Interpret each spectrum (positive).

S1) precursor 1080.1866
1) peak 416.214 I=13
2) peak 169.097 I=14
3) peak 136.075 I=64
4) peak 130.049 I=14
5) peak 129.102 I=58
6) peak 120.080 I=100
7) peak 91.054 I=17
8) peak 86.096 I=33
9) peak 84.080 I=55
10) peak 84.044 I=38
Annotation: By mass alone: 169.097 C8H13N2O2+, 136.075 C8H10NO+, 130.049 C5H8NO3+, 129.102 C6H13N2O+, 120.080 C8H10N+, 91.054 C7H7+, 86.096 C5H12N+, 84.080 C5H10N+, 84.044 C4H6NO+. Commonly read as 136.075 (tyrosine immonium), 120.080 (phenylalanine immonium), 91.054 (benzyl or tropylium), though other structures fit. The spectrum may be mixed. RT 8.0 min. Collision energy 35.

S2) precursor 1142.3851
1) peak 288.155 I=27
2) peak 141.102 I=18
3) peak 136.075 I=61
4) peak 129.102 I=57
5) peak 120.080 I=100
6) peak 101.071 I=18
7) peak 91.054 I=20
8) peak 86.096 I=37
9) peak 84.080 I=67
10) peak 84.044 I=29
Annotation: By mass alone: 141.102 C7H13N2O+, 136.075 C8H10NO+, 129.102 C6H13N2O+, 120.080 C8H10N+, 101.071 C4H9N2O+, 91.054 C7H7+, 86.096 C5H12N+, 84.080 C5H10N+, 84.044 C4H6NO+. Commonly read as 136.075 (tyrosine immonium), 120.080 (phenylalanine immonium), 91.054 (benzyl or tropylium), though other structures fit. The spectrum may be mixed. RT 8.1 min. Collision energy 35.

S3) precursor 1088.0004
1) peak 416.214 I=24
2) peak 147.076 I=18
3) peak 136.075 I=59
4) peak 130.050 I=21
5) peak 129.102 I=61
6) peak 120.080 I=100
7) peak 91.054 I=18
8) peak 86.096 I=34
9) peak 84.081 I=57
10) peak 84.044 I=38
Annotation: By mass alone: 147.076 C5H11N2O3+, 136.075 C8H10NO+, 130.050 C5H8NO3+, 129.102 C6H13N2O+, 120.080 C8H10N+, 91.054 C7H7+, 86.096 C5H12N+, 84.081 C5H10N+, 84.044 C4H6NO+. Commonly read as 136.075 (tyrosine immonium), 120.080 (phenylalanine immonium), 91.054 (benzyl or tropylium), though other structures fit. RT 8.1 min. Collision energy 35.

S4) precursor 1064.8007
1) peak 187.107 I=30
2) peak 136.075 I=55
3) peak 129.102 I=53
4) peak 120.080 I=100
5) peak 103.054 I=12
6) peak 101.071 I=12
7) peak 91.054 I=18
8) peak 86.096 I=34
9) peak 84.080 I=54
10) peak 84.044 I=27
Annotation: By mass alone: 136.075 C8H10NO+, 129.102 C6H13N2O+, 120.080 C8H10N+, 103.054 C8H7+, 101.071 C4H9N2O+, 91.054 C7H7+, 86.096 C5H12N+, 84.080 C5H10N+, 84.044 C4H6NO+. Commonly read as 136.075 (tyrosine immonium), 120.080 (phenylalanine immonium), 91.054 (benzyl or tropylium), though other structures fit. The spectrum may be mixed. RT 8.1 min. Collision energy 35.

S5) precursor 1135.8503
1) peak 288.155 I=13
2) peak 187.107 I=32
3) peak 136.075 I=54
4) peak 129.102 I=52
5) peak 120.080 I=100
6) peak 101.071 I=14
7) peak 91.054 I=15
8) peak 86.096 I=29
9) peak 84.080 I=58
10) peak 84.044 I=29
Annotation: By mass alone: 136.075 C8H10NO+, 129.102 C6H13N2O+, 120.080 C8H10N+, 101.071 C4H9N2O+, 91.054 C7H7+, 86.096 C5H12N+, 84.080 C5H10N+, 84.044 C4H6NO+. Commonly read as 136.075 (tyrosine immonium), 120.080 (phenylalanine immonium), 91.054 (benzyl or tropylium), though other structures fit. The spectrum may be mixed. RT 8.1 min. Collision energy 35.

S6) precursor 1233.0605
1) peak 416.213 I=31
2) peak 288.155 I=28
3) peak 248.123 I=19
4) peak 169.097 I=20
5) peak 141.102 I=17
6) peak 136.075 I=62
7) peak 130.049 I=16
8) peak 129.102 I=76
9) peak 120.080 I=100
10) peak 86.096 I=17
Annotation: By mass alone: 169.097 C8H13N2O2+, 141.102 C7H13N2O+, 136.075 C8H10NO+, 130.049 C5H8NO3+, 129.102 C6H13N2O+, 120.080 C8H10N+, 86.096 C5H12N+. Commonly read as 136.075 (tyrosine immonium), 120.080 (phenylalanine immonium), 86.096 (leucine or isoleucine immonium), though other structures fit. The spectrum may be mixed. RT 8.1 min. Collision energy 35.

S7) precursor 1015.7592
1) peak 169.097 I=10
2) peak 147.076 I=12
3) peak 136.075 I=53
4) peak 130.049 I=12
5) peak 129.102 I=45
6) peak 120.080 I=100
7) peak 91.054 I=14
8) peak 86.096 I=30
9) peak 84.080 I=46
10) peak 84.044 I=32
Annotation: By mass alone: 169.097 C8H13N2O2+, 147.076 C5H11N2O3+, 136.075 C8H10NO+, 130.049 C5H8NO3+, 129.102 C6H13N2O+, 120.080 C8H10N+, 91.054 C7H7+, 86.096 C5H12N+, 84.080 C5H10N+, 84.044 C4H6NO+. Commonly read as 136.075 (tyrosine immonium), 120.080 (phenylalanine immonium), 86.096 (leucine or isoleucine immonium), though other structures fit. The spectrum may be mixed. RT 8.1 min. Collision energy 35.

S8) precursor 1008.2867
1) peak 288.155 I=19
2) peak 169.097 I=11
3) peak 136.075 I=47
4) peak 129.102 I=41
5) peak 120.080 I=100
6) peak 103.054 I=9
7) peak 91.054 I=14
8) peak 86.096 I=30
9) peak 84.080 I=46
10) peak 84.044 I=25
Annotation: By mass alone: 169.097 C8H13N2O2+, 136.075 C8H10NO+, 129.102 C6H13N2O+, 120.080 C8H10N+, 103.054 C8H7+, 91.054 C7H7+, 86.096 C5H12N+, 84.080 C5H10N+, 84.044 C4H6NO+. Commonly read as 136.075 (tyrosine immonium), 120.080 (phenylalanine immonium), 86.096 (leucine or isoleucine immonium), though other structures fit. The spectrum may be mixed. RT 8.1 min. Collision energy 35.

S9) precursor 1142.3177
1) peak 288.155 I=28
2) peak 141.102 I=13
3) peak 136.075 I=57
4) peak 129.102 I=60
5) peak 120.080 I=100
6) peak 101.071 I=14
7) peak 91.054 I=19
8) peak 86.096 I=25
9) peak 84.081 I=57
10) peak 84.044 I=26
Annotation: By mass alone: 141.102 C7H13N2O+, 136.075 C8H10NO+, 129.102 C6H13N2O+, 120.080 C8H10N+, 101.071 C4H9N2O+, 91.054 C7H7+, 86.096 C5H12N+, 84.081 C5H10N+, 84.044 C4H6NO+. Commonly read as 136.075 (tyrosine immonium), 120.080 (phenylalanine immonium), 91.054 (benzyl or tropylium), though other structures fit. RT 8.1 min. Collision energy 35.

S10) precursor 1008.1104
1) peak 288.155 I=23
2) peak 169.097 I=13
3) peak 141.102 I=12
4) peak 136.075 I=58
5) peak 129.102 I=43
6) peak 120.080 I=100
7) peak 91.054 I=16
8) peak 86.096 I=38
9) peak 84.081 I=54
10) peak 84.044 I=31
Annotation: By mass alone: 169.097 C8H13N2O2+, 141.102 C7H13N2O+, 136.075 C8H10NO+, 129.102 C6H13N2O+, 120.080 C8H10N+, 91.054 C7H7+, 86.096 C5H12N+, 84.081 C5H10N+, 84.044 C4H6NO+. Commonly read as 136.075 (tyrosine immonium), 120.080 (phenylalanine immonium), 91.054 (benzyl or tropylium), though other structures fit. The spectrum may be mixed. RT 8.1 min. Collision energy 35.

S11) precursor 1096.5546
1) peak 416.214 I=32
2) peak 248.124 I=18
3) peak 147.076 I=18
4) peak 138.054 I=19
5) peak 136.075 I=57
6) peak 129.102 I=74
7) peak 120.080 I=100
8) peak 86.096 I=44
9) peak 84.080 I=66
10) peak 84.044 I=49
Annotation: By mass alone: 147.076 C5H11N2O3+, 138.054 C7H8NO2+, 136.075 C8H10NO+, 129.102 C6H13N2O+, 120.080 C8H10N+, 86.096 C5H12N+, 84.080 C5H10N+, 84.044 C4H6NO+. Commonly read as 136.075 (tyrosine immonium), 120.080 (phenylalanine immonium), 86.096 (leucine or isoleucine immonium), though other structures fit. RT 8.0 min. Collision energy 35.

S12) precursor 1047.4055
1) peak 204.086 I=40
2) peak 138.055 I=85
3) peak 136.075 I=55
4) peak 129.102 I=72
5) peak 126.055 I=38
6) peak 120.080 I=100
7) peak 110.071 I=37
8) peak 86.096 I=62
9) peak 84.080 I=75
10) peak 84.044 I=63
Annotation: By mass alone: 138.055 C7H8NO2+, 136.075 C8H10NO+, 129.102 C6H13N2O+, 126.055 C6H8NO2+, 120.080 C8H10N+, 110.071 C5H8N3+, 86.096 C5H12N+, 84.080 C5H10N+, 84.044 C4H6NO+. Commonly read as 136.075 (tyrosine immonium), 120.080 (phenylalanine immonium), 110.071 (histidine immonium), though other structures fit. The spectrum may be mixed. RT 8.0 min. Collision energy 35.

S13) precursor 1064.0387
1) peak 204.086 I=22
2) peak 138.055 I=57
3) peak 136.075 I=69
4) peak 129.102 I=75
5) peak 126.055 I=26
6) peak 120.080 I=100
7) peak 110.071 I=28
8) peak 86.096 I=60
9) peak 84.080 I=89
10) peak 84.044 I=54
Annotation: By mass alone: 138.055 C7H8NO2+, 136.075 C8H10NO+, 129.102 C6H13N2O+, 126.055 C6H8NO2+, 120.080 C8H10N+, 110.071 C5H8N3+, 86.096 C5H12N+, 84.080 C5H10N+, 84.044 C4H6NO+. Commonly read as 136.075 (tyrosine immonium), 120.080 (phenylalanine immonium), 110.071 (histidine immonium), though other structures fit. RT 8.0 min. Collision energy 35.

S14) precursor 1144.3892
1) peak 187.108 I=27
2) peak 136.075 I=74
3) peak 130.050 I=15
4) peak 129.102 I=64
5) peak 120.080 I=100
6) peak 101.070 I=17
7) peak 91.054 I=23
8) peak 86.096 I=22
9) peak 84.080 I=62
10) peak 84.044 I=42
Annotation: By mass alone: 136.075 C8H10NO+, 130.050 C5H8NO3+, 129.102 C6H13N2O+, 120.080 C8H10N+, 101.070 C4H9N2O+, 91.054 C7H7+, 86.096 C5H12N+, 84.080 C5H10N+, 84.044 C4H6NO+. Commonly read as 136.075 (tyrosine immonium), 120.080 (phenylalanine immonium), 91.054 (benzyl or tropylium), though other structures fit. The spectrum may be mixed. RT 8.1 min. Collision energy 35.

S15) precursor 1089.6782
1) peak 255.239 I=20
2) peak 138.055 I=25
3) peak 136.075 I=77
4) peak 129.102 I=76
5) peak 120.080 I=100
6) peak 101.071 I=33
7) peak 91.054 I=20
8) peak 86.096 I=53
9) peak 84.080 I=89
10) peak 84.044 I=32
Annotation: By mass alone: 138.055 C7H8NO2+, 136.075 C8H10NO+, 129.102 C6H13N2O+, 120.080 C8H10N+, 101.071 C4H9N2O+, 91.054 C7H7+, 86.096 C5H12N+, 84.080 C5H10N+, 84.044 C4H6NO+. Commonly read as 136.075 (tyrosine immonium), 120.080 (phenylalanine immonium), 91.054 (benzyl or tropylium), though other structures fit. RT 8.0 min. Collision energy 35.

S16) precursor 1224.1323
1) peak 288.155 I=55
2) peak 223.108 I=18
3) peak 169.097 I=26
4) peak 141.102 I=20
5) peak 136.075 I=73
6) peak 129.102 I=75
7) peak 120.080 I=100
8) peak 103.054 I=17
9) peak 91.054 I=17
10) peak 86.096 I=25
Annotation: By mass alone: 169.097 C8H13N2O2+, 141.102 C7H13N2O+, 136.075 C8H10NO+, 129.102 C6H13N2O+, 120.080 C8H10N+, 103.054 C8H7+, 91.054 C7H7+, 86.096 C5H12N+. Commonly read as 136.075 (tyrosine immonium), 120.080 (phenylalanine immonium), 91.054 (benzyl or tropylium), though other structures fit. The spectrum may be mixed. RT 8.1 min. Collision energy 35.

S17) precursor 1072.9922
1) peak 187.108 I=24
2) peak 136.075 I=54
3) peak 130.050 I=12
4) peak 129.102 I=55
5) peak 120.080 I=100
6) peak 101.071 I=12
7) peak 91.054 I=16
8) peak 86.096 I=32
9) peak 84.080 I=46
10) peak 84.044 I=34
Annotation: By mass alone: 136.075 C8H10NO+, 130.050 C5H8NO3+, 129.102 C6H13N2O+, 120.080 C8H10N+, 101.071 C4H9N2O+, 91.054 C7H7+, 86.096 C5H12N+, 84.080 C5H10N+, 84.044 C4H6NO+. Commonly read as 136.075 (tyrosine immonium), 120.080 (phenylalanine immonium), 91.054 (benzyl or tropylium), though other structures fit. The spectrum may be mixed. RT 8.1 min. Collision energy 35.

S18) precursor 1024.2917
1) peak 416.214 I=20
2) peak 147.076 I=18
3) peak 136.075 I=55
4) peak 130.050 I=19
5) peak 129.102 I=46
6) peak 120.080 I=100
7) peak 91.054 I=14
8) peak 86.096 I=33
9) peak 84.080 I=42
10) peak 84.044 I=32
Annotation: By mass alone: 147.076 C5H11N2O3+, 136.075 C8H10NO+, 130.050 C5H8NO3+, 129.102 C6H13N2O+, 120.080 C8H10N+, 91.054 C7H7+, 86.096 C5H12N+, 84.080 C5H10N+, 84.044 C4H6NO+. Commonly read as 136.075 (tyrosine immonium), 120.080 (phenylalanine immonium), 86.096 (leucine or isoleucine immonium), though other structures fit. RT 8.1 min. Collision energy 35.

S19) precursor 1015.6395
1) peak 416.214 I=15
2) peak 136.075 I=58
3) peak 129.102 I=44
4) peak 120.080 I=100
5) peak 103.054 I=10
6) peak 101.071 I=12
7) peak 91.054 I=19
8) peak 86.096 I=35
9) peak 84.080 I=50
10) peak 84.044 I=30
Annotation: By mass alone: 136.075 C8H10NO+, 129.102 C6H13N2O+, 120.080 C8H10N+, 103.054 C8H7+, 101.071 C4H9N2O+, 91.054 C7H7+, 86.096 C5H12N+, 84.080 C5H10N+, 84.044 C4H6NO+. Commonly read as 136.075 (tyrosine immonium), 120.080 (phenylalanine immonium), 91.054 (benzyl or tropylium), though other structures fit. The spectrum may be mixed. RT 8.1 min. Collision energy 35.

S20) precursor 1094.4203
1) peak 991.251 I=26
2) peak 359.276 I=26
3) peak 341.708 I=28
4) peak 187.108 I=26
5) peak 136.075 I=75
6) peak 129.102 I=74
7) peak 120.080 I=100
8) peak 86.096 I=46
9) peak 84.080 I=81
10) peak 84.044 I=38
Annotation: By mass alone: 136.075 C8H10NO+, 129.102 C6H13N2O+, 120.080 C8H10N+, 86.096 C5H12N+, 84.080 C5H10N+, 84.044 C4H6NO+. Commonly read as 136.075 (tyrosine immonium), 120.080 (phenylalanine immonium), 86.096 (leucine or isoleucine immonium), though other structures fit. RT 7.9 min. Collision energy 35.

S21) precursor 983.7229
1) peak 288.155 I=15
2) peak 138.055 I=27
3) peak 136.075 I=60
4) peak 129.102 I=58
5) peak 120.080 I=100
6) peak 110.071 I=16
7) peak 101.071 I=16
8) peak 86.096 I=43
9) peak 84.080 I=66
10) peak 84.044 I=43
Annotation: By mass alone: 138.055 C7H8NO2+, 136.075 C8H10NO+, 129.102 C6H13N2O+, 120.080 C8H10N+, 110.071 C5H8N3+, 101.071 C4H9N2O+, 86.096 C5H12N+, 84.080 C5H10N+, 84.044 C4H6NO+. Commonly read as 136.075 (tyrosine immonium), 120.080 (phenylalanine immonium), 110.071 (histidine immonium), though other structures fit. The spectrum may be mixed. RT 7.9 min. Collision energy 35.

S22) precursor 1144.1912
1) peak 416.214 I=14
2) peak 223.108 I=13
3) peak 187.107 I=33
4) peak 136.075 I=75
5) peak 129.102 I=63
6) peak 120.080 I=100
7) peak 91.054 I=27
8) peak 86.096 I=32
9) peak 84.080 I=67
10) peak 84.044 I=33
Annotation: By mass alone: 136.075 C8H10NO+, 129.102 C6H13N2O+, 120.080 C8H10N+, 91.054 C7H7+, 86.096 C5H12N+, 84.080 C5H10N+, 84.044 C4H6NO+. Commonly read as 136.075 (tyrosine immonium), 120.080 (phenylalanine immonium), 91.054 (benzyl or tropylium), though other structures fit. The spectrum may be mixed. RT 8.1 min. Collision energy 35.

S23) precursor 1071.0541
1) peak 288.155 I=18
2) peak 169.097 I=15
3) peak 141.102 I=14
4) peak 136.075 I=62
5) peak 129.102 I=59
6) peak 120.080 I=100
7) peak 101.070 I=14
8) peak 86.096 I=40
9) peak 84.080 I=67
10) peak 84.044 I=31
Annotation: By mass alone: 169.097 C8H13N2O2+, 141.102 C7H13N2O+, 136.075 C8H10NO+, 129.102 C6H13N2O+, 120.080 C8H10N+, 101.070 C4H9N2O+, 86.096 C5H12N+, 84.080 C5H10N+, 84.044 C4H6NO+. Commonly read as 136.075 (tyrosine immonium), 120.080 (phenylalanine immonium), 86.096 (leucine or isoleucine immonium), though other structures fit. The spectrum may be mixed. RT 8.1 min. Collision energy 35.

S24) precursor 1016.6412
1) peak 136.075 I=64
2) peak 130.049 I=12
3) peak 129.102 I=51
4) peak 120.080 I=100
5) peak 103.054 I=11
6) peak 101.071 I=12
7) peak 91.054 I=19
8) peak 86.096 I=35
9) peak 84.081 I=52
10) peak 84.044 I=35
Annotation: By mass alone: 136.075 C8H10NO+, 130.049 C5H8NO3+, 129.102 C6H13N2O+, 120.080 C8H10N+, 103.054 C8H7+, 101.071 C4H9N2O+, 91.054 C7H7+, 86.096 C5H12N+, 84.081 C5H10N+, 84.044 C4H6NO+. Commonly read as 136.075 (tyrosine immonium), 120.080 (phenylalanine immonium), 91.054 (benzyl or tropylium), though other structures fit. The spectrum may be mixed. RT 8.0 min. Collision energy 35.

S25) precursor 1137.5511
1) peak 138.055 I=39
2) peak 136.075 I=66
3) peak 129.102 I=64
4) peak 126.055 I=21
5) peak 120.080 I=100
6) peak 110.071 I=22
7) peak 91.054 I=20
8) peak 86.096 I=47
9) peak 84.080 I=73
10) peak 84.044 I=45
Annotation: By mass alone: 138.055 C7H8NO2+, 136.075 C8H10NO+, 129.102 C6H13N2O+, 126.055 C6H8NO2+, 120.080 C8H10N+, 110.071 C5H8N3+, 91.054 C7H7+, 86.096 C5H12N+, 84.080 C5H10N+, 84.044 C4H6NO+. Commonly read as 136.075 (tyrosine immonium), 120.080 (phenylalanine immonium), 110.071 (histidine immonium), though other structures fit. RT 8.0 min. Collision energy 35.

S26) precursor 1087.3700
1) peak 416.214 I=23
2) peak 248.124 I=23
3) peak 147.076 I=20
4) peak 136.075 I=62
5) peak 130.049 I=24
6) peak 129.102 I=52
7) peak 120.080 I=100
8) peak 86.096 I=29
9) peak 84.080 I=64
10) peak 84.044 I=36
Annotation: By mass alone: 147.076 C5H11N2O3+, 136.075 C8H10NO+, 130.049 C5H8NO3+, 129.102 C6H13N2O+, 120.080 C8H10N+, 86.096 C5H12N+, 84.080 C5H10N+, 84.044 C4H6NO+. Commonly read as 136.075 (tyrosine immonium), 120.080 (phenylalanine immonium), 86.096 (leucine or isoleucine immonium), though other structures fit. The spectrum may be mixed. RT 8.1 min. Collision energy 35.

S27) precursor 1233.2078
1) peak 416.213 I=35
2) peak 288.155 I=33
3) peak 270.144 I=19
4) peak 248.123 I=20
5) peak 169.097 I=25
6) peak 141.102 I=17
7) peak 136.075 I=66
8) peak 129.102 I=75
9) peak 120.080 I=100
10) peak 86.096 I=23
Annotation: By mass alone: 169.097 C8H13N2O2+, 141.102 C7H13N2O+, 136.075 C8H10NO+, 129.102 C6H13N2O+, 120.080 C8H10N+, 86.096 C5H12N+. Commonly read as 136.075 (tyrosine immonium), 120.080 (phenylalanine immonium), 86.096 (leucine or isoleucine immonium), though other structures fit. The spectrum may be mixed. RT 8.1 min. Collision energy 35.

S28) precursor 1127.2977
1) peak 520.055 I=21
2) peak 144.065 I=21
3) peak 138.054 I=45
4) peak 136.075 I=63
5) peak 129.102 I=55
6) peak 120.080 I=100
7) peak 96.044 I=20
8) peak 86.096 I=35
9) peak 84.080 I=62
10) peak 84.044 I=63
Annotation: By mass alone: 144.065 C6H10NO3+, 138.054 C7H8NO2+, 136.075 C8H10NO+, 129.102 C6H13N2O+, 120.080 C8H10N+, 96.044 C5H6NO+, 86.096 C5H12N+, 84.080 C5H10N+, 84.044 C4H6NO+. Commonly read as 136.075 (tyrosine immonium), 120.080 (phenylalanine immonium), 86.096 (leucine or isoleucine immonium), though other structures fit. RT 8.0 min. Collision energy 35.

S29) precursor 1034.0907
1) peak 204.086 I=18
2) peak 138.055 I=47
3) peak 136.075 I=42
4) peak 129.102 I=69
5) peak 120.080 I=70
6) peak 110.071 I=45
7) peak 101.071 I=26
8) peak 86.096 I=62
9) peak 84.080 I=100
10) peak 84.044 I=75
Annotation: By mass alone: 138.055 C7H8NO2+, 136.075 C8H10NO+, 129.102 C6H13N2O+, 120.080 C8H10N+, 110.071 C5H8N3+, 101.071 C4H9N2O+, 86.096 C5H12N+, 84.080 C5H10N+, 84.044 C4H6NO+. Commonly read as 136.075 (tyrosine immonium), 120.080 (phenylalanine immonium), 110.071 (histidine immonium), though other structures fit. RT 7.9 min. Collision energy 35.

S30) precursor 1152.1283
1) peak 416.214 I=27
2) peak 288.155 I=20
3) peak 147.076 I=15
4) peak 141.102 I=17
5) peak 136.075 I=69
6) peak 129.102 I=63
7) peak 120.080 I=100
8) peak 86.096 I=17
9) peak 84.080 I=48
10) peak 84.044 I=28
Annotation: By mass alone: 147.076 C5H11N2O3+, 141.102 C7H13N2O+, 136.075 C8H10NO+, 129.102 C6H13N2O+, 120.080 C8H10N+, 86.096 C5H12N+, 84.080 C5H10N+, 84.044 C4H6NO+. Commonly read as 136.075 (tyrosine immonium), 120.080 (phenylalanine immonium), 86.096 (leucine or isoleucine immonium), though other structures fit. RT 8.0 min. Collision energy 35.

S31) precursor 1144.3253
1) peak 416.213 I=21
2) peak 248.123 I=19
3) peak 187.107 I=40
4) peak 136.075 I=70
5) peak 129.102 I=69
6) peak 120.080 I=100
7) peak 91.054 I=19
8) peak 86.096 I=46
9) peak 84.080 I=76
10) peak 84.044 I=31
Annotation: By mass alone: 136.075 C8H10NO+, 129.102 C6H13N2O+, 120.080 C8H10N+, 91.054 C7H7+, 86.096 C5H12N+, 84.080 C5H10N+, 84.044 C4H6NO+. Commonly read as 136.075 (tyrosine immonium), 120.080 (phenylalanine immonium), 91.054 (benzyl or tropylium), though other structures fit. The spectrum may be mixed. RT 8.1 min. Collision energy 35.

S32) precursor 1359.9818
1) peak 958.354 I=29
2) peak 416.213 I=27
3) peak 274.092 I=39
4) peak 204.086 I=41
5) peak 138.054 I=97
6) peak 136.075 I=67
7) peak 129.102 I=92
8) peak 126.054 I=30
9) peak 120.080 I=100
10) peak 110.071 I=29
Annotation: By mass alone: 138.054 C7H8NO2+, 136.075 C8H10NO+, 129.102 C6H13N2O+, 126.054 C6H8NO2+, 120.080 C8H10N+, 110.071 C5H8N3+. Commonly read as 136.075 (tyrosine immonium), 120.080 (phenylalanine immonium), 110.071 (histidine immonium), though other structures fit. RT 8.0 min. Collision energy 35.

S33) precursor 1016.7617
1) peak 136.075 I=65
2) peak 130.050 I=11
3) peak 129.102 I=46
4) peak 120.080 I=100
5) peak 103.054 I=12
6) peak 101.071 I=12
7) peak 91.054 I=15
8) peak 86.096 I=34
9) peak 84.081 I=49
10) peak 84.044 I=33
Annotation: By mass alone: 136.075 C8H10NO+, 130.050 C5H8NO3+, 129.102 C6H13N2O+, 120.080 C8H10N+, 103.054 C8H7+, 101.071 C4H9N2O+, 91.054 C7H7+, 86.096 C5H12N+, 84.081 C5H10N+, 84.044 C4H6NO+. Commonly read as 136.075 (tyrosine immonium), 120.080 (phenylalanine immonium), 91.054 (benzyl or tropylium), though other structures fit. RT 8.1 min. Collision energy 35.

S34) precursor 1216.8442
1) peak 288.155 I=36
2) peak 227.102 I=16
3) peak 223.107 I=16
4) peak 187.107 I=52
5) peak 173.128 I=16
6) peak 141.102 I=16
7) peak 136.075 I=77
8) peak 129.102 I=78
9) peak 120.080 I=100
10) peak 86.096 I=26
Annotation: By mass alone: 173.128 C8H17N2O2+, 141.102 C7H13N2O+, 136.075 C8H10NO+, 129.102 C6H13N2O+, 120.080 C8H10N+, 86.096 C5H12N+. Commonly read as 136.075 (tyrosine immonium), 120.080 (phenylalanine immonium), 86.096 (leucine or isoleucine immonium), though other structures fit. The spectrum may be mixed. RT 8.1 min. Collision energy 35.

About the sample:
Species: Homo sapiens
Instrument: Thermo Orbitrap Fusion Lumos Tribrid
Study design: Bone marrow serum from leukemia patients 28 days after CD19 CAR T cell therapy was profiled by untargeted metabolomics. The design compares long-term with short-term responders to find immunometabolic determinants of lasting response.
Sample metadata: method: reversed-phase positive; material: bone marrow serum; clinical group: leukemia, long-term responder to CD19 CAR T therapy; time: day 28 after CAR T infusion; treatment: CD19 CAR T cell therapy
Data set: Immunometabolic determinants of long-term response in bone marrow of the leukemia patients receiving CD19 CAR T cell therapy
